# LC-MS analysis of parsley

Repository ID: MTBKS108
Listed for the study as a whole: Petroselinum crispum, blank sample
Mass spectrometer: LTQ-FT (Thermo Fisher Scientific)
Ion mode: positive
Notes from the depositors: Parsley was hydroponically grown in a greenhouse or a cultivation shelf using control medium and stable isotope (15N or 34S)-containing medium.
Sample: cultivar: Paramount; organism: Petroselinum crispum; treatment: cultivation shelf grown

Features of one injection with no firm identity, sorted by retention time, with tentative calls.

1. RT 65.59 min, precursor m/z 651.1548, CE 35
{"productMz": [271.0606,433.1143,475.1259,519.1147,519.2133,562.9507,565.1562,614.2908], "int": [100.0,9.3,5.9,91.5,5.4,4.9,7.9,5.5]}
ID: C29H31O17+; most likely C29H30O17 as [M+H]+. No structure assigned. Confidence 0.72.
Fragment ions: 271.0606: C15H11O5+ | 433.1143: C21H21O10+ | 519.1147: C24H23O13+ | 565.1562: C26H29O14+ (loss of C3H2O3)

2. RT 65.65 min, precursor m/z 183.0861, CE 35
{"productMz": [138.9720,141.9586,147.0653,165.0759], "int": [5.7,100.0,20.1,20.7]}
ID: Composition C6H15O6+; not identified further. Much of the strong signal is not assigned to this ion.

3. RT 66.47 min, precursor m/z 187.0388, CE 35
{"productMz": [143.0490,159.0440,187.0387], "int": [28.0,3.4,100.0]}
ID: C11H7O3+; most likely C11H6O3 as [M+H]+. No structure assigned. Class: Coumarins and derivatives. Confidence 0.75.
Fragment ions: 143.0490: C10H7O+ (loss of CO2) | 159.0440: C10H7O2+ (loss of CO) | 187.0387: C11H7O3+ precursor
Candidates for C11H6O3 [M+H]+, with the chance of each: furo[2,3-g]chromen-6-one, O=c1ccc2cc3occc3cc2o1 0.28 | furo[3,2-f]chromen-7-one, O=c1ccc2c(ccc3occc32)o1 0.10 | Psoralen, O=c1ccc2cc3ccoc3cc2o1 0.09 | Pseudoisopsoralen, O=c1ccc2ccc3ccoc3c2o1 0.08 | Bakuchicin, O=c1ccc2c(ccc3ccoc32)o1 0.07 | not listed 0.38

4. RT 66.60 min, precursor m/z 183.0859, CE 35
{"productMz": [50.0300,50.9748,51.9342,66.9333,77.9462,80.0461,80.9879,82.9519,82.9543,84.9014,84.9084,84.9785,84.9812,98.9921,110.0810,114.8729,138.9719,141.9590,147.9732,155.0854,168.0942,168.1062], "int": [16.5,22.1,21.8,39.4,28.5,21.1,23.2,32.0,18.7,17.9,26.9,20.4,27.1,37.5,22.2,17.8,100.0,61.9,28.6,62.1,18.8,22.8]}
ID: Composition C6H15O6+; not identified further. A better scan would help confirm this. Much of the strong signal is not assigned to this ion.

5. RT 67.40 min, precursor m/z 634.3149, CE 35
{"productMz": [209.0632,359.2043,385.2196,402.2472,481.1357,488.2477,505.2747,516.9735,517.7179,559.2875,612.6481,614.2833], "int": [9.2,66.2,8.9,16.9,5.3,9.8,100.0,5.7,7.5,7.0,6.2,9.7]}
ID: Losses from the precursor: C5H7NO3 to 505.2747. Candidate ion formulas, none certain: C32H48N3O8S+ (score 0.08, explains 61%).

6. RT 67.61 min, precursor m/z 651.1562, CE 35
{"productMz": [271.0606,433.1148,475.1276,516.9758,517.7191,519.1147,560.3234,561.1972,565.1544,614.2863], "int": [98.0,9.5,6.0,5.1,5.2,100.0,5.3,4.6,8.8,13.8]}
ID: C29H31O17+; most likely C29H30O17 as [M+H]+. No structure assigned. Confidence 0.71.
Fragment ions: 271.0606: C15H11O5+ | 433.1148: C21H21O10+ | 519.1147: C24H23O13+ | 565.1544: C26H29O14+ (loss of C3H2O3)

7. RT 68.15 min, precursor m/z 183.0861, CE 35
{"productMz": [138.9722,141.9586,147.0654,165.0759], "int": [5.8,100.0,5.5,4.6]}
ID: Composition C6H15O6+; not identified further. Much of the strong signal is not assigned to this ion.

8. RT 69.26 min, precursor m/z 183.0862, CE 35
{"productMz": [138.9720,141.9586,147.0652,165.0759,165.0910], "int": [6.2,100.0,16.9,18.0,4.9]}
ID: Composition C6H15O6+; not identified further. Much of the strong signal is not assigned to this ion.

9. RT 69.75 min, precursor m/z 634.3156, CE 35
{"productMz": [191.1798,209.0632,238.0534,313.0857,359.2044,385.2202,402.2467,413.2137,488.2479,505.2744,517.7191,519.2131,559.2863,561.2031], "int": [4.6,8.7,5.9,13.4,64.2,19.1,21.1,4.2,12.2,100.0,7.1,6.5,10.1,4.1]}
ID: Losses from the precursor: C5H7NO3 to 505.2744. Candidate ion formulas, none certain: C32H48N3O8S+ (score 0.17, explains 81%).

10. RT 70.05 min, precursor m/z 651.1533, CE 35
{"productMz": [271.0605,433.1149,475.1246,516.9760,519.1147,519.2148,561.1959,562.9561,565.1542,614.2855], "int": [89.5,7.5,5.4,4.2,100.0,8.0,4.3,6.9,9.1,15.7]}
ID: C29H31O17+; most likely C29H30O17 as [M+H]+. No structure assigned. Confidence 0.70.
Fragment ions: 271.0605: C15H11O5+ | 433.1149: C21H21O10+ | 475.1246: C23H23O11+ | 519.1147: C24H23O13+ | 565.1542: C26H29O14+ (loss of C3H2O3)

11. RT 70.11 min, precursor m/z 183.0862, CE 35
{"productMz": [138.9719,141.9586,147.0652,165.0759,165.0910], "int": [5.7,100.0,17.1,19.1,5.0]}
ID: Composition C6H15O6+; not identified further. Much of the strong signal is not assigned to this ion.

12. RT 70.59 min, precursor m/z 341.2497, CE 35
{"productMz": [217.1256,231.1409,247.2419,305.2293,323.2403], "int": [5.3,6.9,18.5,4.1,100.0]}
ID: C20H37O2S+; most likely C20H36O2S as [M+H]+. No structure assigned. Confidence 0.73.
Fragment ions: 217.1256: C11H21O2S+ | 231.1409: C12H23O2S+ | 247.2419: C18H31+ (loss of C2H6O2S) | 305.2293: C20H33S+ (loss of 2 H2O) | 323.2403: C20H35OS+ (loss of H2O)
Candidates for C20H36O2S [M+H]+, with the chance of each: 2-[(9Z,12Z)-octadeca-9,12-dienyl]sulfanylacetic acid, CCCCCC=CCC=CCCCCCCCCSCC(=O)O 0.18 | not listed 0.82

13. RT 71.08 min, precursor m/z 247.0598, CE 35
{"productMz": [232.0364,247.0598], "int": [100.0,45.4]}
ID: [M+H]+ of C13H10O5; a weak lead is Isopimpinellin, COc1c2ccoc2c(OC)c2oc(=O)ccc12 or something close to it. A better scan would help confirm this. Confidence 0.58.
Fragment ions: 232.0364: C12H8O5+• | 247.0598: C13H11O5+ precursor
Candidates for C13H10O5 [M+H]+, with the chance of each: Isopimpinellin, COc1c2ccoc2c(OC)c2oc(=O)ccc12 0.48 | 5,6-dimethoxyfuro[2,3-h]chromen-2-one, COc1c(OC)c2occc2c2oc(=O)ccc12 0.07 | 4,9-dimethoxyfuro[3,2-g]chromen-5-one, COc1c2occc2c(OC)c2c(=O)ccoc12 0.05 | 4,9-dimethoxyfuro[2,3-g]chromen-6-one, COc1c2ccc(=O)oc2c(OC)c2ccoc12 0.04 | 3,4-dimethoxyfuro[3,2-g]chromen-7-one, COc1coc2cc3oc(=O)ccc3c(OC)c12 0.04 | not listed 0.32

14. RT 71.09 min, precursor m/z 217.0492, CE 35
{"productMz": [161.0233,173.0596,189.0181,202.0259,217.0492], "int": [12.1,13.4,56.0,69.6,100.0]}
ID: [M+H]+ of C12H8O4; a weak lead is Isobergaptene, COc1cc2occc2c2oc(=O)ccc12 or something close to it. Confidence 0.62.
Fragment ions: 161.0233: C9H5O3+ (loss of C3H4O) | 173.0596: C11H9O2+ (loss of CO2) | 202.0259: C11H6O4+• | 217.0492: C12H9O4+ precursor
Candidates for C12H8O4 [M+H]+, with the chance of each: Bergapten, COc1c2ccoc2cc2oc(=O)ccc12 0.30 | 2-methoxyfuro[3,2-g]chromen-5-one, COc1cc2cc3c(=O)ccoc3cc2o1 0.06 | 4-methoxyfuro[2,3-f]chromen-7-one, COc1cc2oc(=O)ccc2c2occc12 0.04 | Isobergaptene, COc1cc2occc2c2oc(=O)ccc12 0.03 | 2-methoxyfuro[3,2-g]chromen-7-one, COc1cc2cc3ccc(=O)oc3cc2o1 0.03 | not listed 0.54

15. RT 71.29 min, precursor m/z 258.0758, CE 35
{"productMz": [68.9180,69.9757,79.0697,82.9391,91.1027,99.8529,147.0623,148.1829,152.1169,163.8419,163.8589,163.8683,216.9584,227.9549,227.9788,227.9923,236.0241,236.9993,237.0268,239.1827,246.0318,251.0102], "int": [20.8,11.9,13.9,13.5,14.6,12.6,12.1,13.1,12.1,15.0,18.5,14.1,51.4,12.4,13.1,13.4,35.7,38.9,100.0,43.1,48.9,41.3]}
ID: Composition C14H12NO4+; not identified further. Another ion of the same compound would help confirm this. Much of the strong signal is not assigned to this ion. The spectrum may be mixed.

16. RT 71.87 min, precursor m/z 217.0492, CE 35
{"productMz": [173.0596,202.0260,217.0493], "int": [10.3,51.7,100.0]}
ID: [M+H]+ of C12H8O4; a weak lead is Isobergaptene, COc1cc2occc2c2oc(=O)ccc12 or something close to it. Confidence 0.67.
Fragment ions: 173.0596: C11H9O2+ (loss of CO2) | 202.0260: C11H6O4+• | 217.0493: C12H9O4+ precursor
Candidates for C12H8O4 [M+H]+, with the chance of each: Bergapten, COc1c2ccoc2cc2oc(=O)ccc12 0.30 | 2-methoxyfuro[3,2-g]chromen-5-one, COc1cc2cc3c(=O)ccoc3cc2o1 0.06 | 4-methoxyfuro[2,3-f]chromen-7-one, COc1cc2oc(=O)ccc2c2occc12 0.04 | Isobergaptene, COc1cc2occc2c2oc(=O)ccc12 0.03 | 2-methoxyfuro[3,2-g]chromen-7-one, COc1cc2cc3ccc(=O)oc3cc2o1 0.03 | not listed 0.54

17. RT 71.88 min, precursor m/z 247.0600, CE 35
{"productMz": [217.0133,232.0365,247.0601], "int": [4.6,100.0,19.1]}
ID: [M+H]+ of C13H10O5; best candidate, uncertain: Isopimpinellin, COc1c2ccoc2c(OC)c2oc(=O)ccc12. Confidence 0.53.
Fragment ions: 232.0365: C12H8O5+• | 247.0601: C13H11O5+ precursor
Candidates for C13H10O5 [M+H]+, with the chance of each: Isopimpinellin, COc1c2ccoc2c(OC)c2oc(=O)ccc12 0.53 | 5,6-dimethoxyfuro[2,3-h]chromen-2-one, COc1c(OC)c2occc2c2oc(=O)ccc12 0.07 | 4,9-dimethoxyfuro[3,2-g]chromen-5-one, COc1c2occc2c(OC)c2c(=O)ccoc12 0.05 | 4,9-dimethoxyfuro[2,3-g]chromen-6-one, COc1c2ccc(=O)oc2c(OC)c2ccoc12 0.05 | 3,4-dimethoxyfuro[3,2-g]chromen-7-one, COc1coc2cc3oc(=O)ccc3c(OC)c12 0.05 | not listed 0.25

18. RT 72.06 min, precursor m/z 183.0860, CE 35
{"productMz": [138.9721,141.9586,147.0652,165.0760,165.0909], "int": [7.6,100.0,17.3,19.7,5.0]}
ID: Composition C6H15O6+; not identified further. Much of the strong signal is not assigned to this ion.

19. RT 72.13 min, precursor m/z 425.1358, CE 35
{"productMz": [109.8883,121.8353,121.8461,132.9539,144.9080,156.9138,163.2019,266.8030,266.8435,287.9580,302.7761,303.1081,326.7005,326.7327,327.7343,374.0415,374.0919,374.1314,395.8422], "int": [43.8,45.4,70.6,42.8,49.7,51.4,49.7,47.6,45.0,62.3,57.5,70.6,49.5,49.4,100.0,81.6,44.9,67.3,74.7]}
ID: Best ion formula, uncertain: C22H26KO6+. Another ion of the same compound would help confirm this. Much of the strong signal is not assigned to this ion.

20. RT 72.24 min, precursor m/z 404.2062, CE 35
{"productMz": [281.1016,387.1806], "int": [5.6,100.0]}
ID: Best ion formula, uncertain: C22H30NO6+. Confidence 0.74.
Fragment ions: 281.1016: C14H17O6+ | 387.1806: C22H27O6+ (loss of NH3)
Candidates for C22H26O6 [M+NH4]+, with the chance of each: Schisanhenol B, COc1cc2c(c(O)c1OC)-c1c(cc3c(c1OC)OCO3)CC(C)C(C)C2 0.17 | (+)Gomisin-M2, COc1cc2c(c(OC)c1OC)-c1c(cc3c(c1O)OCO3)CC(C)C(C)C2 0.06 | not listed 0.77

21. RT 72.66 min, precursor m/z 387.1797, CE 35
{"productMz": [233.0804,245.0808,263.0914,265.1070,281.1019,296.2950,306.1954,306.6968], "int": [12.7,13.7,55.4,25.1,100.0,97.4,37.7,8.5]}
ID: Best ion formula, uncertain: C22H27O6+. This spectrum alone may not be enough to confirm it. Confidence 0.65.
Fragment ions: 233.0804: C13H13O4+ | 245.0808: C14H13O4+ | 263.0914: C14H15O5+ | 265.1070: C14H17O5+ | 281.1019: C14H17O6+
Candidates for C22H26O6 [M+H]+, with the chance of each: Cc1ccc(C2OC3COC(c4ccc(C)cc4)OC3C(C(O)CO)O2)cc1 0.07 | Cc1ccc(COC2OC3COC(c4ccc(C)cc4)OC3C(O)C2O)cc1 0.03 | not listed 0.90

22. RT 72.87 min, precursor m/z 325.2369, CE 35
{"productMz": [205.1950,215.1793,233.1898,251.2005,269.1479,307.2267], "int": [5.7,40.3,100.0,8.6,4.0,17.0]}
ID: C19H33O4+; most likely C19H32O4 as [M+H]+. No structure assigned. Confidence 0.82.
Fragment ions: 205.1950: C15H25+ | 215.1793: C16H23+ | 233.1898: C16H25O+ (loss of C3H8O3) | 251.2005: C16H27O2+ (loss of C3H6O2) | 307.2267: C19H31O3+ (loss of H2O)
